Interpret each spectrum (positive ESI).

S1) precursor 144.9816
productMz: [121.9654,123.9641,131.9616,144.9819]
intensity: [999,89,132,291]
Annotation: Likely inorganic or metal-containing ion. Confidence 0.80. It comes off at 12.6 min.

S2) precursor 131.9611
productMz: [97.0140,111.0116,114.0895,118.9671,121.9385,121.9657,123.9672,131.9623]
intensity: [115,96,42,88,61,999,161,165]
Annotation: Likely inorganic or metal-containing ion. A better scan would help confirm this. Confidence 0.73. It comes off at 12.6 min.

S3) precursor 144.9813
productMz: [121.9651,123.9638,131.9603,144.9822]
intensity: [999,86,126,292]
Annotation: Likely inorganic or metal-containing ion. Confidence 0.80. It comes off at 12.6 min.

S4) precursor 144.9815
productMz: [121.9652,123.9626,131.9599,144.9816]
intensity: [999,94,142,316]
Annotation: Likely inorganic or metal-containing ion. Confidence 0.80. It comes off at 12.6 min.

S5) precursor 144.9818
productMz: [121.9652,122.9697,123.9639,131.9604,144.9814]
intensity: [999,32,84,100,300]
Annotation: Likely inorganic or metal-containing ion. Confidence 0.80. It comes off at 12.6 min.

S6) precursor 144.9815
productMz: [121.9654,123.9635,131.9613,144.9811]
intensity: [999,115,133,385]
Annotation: Likely inorganic or metal-containing ion. Confidence 0.80. It comes off at 12.6 min.

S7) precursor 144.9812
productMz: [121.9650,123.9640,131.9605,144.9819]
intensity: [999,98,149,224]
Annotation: Likely inorganic or metal-containing ion. Confidence 0.80. It comes off at 12.6 min.

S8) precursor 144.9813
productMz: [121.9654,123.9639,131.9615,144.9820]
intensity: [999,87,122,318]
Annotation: Likely inorganic or metal-containing ion. Confidence 0.80. It comes off at 12.6 min.

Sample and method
Organism: Citrus medica
Acquired on: maXis 4G
Study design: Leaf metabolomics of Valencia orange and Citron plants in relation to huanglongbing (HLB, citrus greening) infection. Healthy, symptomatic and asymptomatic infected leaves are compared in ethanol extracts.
This injection: strain: Citron; material: leaf; extract: ethanol
Data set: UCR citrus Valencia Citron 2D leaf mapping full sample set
